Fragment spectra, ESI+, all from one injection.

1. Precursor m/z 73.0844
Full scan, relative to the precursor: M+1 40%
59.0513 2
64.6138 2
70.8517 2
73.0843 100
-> Composition C4H10N+; not identified further. The selected precursor is its M+1 isotope peak. Eluted at 11.3 min. Collision energy 30.

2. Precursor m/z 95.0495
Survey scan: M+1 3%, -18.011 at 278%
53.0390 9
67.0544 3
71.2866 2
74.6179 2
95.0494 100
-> C6H7O+; most likely C6H6O as [M+H]+. No structure assigned. (p = 0.86). Eluted at 11.0 min. Collision energy 30.
Structure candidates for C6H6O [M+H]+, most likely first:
- Phenol, Oc1ccccc1 (0.41)
- bicyclo[2.2.0]hex-5-en-2-one, O=C1CC2C=CC12 (0.04)
- not listed (0.55)
Peak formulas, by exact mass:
- 53.0390: C4H5+ (loss of C2H2O)
- 67.0544: C5H7+ (loss of CO)
- 95.0494: C6H7O+ (precursor)

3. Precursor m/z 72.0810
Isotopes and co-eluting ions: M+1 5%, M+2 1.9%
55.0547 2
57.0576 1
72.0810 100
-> C4H10N+; most likely C4H9N as [M+H]+. No structure assigned. (p = 0.92). Eluted at 11.3 min. Collision energy 30.
Structure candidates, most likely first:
- Pyrrolidine, C1CCNC1 as [M+H]+ (0.25)
- 1-amino-2-methylpropan-2-ol, CC(C)(O)CN as [M+H-H2O]+ (0.05)
- not listed (0.70)
Peak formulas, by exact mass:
- 55.0547: C4H7+ (loss of NH3)
- 72.0810: C4H10N+ (precursor)

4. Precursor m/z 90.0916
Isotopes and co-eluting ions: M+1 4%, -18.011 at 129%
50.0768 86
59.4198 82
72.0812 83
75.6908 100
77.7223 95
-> Composition C4H12NO+; not identified further. A better scan would help confirm this. Much of the strong signal is not assigned to this ion. Eluted at 11.3 min. Collision energy 30.

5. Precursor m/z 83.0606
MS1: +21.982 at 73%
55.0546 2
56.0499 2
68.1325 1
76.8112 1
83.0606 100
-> C4H7N2+; most likely C4H6N2 as [M+H]+. No structure assigned. Eluted at 11.3 min. Collision energy 30.

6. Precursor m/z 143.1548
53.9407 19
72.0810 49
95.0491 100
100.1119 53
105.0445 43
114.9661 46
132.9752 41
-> Best ion formula, uncertain: C8H19N2+. Much of the strong signal is not assigned to this ion. Eluted at 11.3 min. Collision energy 30.

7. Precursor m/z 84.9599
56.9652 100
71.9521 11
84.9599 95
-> Reads as inorganic or metal-containing ion. A better scan would help confirm this. (p = 0.78). Eluted at 11.3 min. Collision energy 30.

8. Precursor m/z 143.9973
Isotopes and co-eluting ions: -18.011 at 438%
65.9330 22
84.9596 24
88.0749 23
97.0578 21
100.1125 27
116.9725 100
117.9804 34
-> Reads as inorganic or metal-containing ion. (p = 0.80). Eluted at 11.0 min. Collision energy 30.

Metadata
Species: Homo sapiens
MS platform: Thermo Q Exactive Plus Orbitrap
Method: HILIC, positive mode
Material: jejunum lumen supernatant
Time: time point 20
Sample metadata: factor: Time point 20
Dataset: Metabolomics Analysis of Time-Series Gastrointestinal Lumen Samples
